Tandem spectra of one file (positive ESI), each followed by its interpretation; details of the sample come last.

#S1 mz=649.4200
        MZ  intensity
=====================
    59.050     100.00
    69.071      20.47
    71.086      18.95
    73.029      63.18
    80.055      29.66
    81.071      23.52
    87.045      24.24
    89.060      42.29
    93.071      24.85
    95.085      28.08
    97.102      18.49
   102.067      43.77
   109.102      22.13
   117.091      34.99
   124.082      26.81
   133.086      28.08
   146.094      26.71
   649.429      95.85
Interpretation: By mass alone: 109.102 C8H13+, 97.102 C7H13+, 93.071 C7H9+, 89.060 C4H9O2+, 87.045 C4H7O2+, 81.071 C6H9+, 73.029 C3H5O2+, 71.086 C5H11+, 69.071 C5H9+, 59.050 C3H7O+. Commonly read as 89.060 (polyethylene glycol unit), though other structures fit. No confident formula. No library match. Elutes at 5.7 min.

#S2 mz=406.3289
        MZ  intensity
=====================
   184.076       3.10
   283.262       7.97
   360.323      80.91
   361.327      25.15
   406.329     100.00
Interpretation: Ion formula probably C25H44NO3+. This scan alone may not settle the call. Elutes at 5.7 min.
Candidates for C25H43NO3 [M+H]+, with the chance of each: 14% 2-amino-3-(4-hexadecoxyphenyl)propanoic acid, CCCCCCCCCCCCCCCCOc1ccc(CC(N)C(=O)O)cc1; 7% 2-(hexadecylamino)-3-(4-hydroxyphenyl)propanoic acid, CCCCCCCCCCCCCCCCNC(Cc1ccc(O)cc1)C(=O)O; 79% not listed
Fragment ions: m/z 283.262 C18H35O2+; m/z 360.323 C24H42NO+ (CH2O2 lost); m/z 406.329 precursor

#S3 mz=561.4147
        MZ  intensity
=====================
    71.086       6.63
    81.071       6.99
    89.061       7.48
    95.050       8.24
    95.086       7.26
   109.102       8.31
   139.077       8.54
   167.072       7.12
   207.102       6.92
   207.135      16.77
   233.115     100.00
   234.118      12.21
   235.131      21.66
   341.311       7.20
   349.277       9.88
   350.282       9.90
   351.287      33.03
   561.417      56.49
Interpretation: Ion formula probably C32H58NaO6+. This scan alone may not settle the call. Elutes at 5.7 min.
Fragment ions: m/z 71.086 C5H11+; m/z 81.071 C6H9+; m/z 95.050 C6H7O+; m/z 95.086 C7H11+; m/z 109.102 C8H13+; m/z 167.072 C9H11O3+; m/z 207.102 C12H15O3+; m/z 207.135 C11H20NaO2+; m/z 233.115 C12H18NaO3+; m/z 349.277 C22H37O3+; m/z 561.417 precursor

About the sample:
Source: Homo sapiens
Acquired on: Q Exactive
Preparation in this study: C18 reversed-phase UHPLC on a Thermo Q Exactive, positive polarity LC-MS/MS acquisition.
Method: C18 RP-UHPLC, positive mode, Q Exactive
Material: feces
Study: ONR HumanStudy
Keywords: Sleep
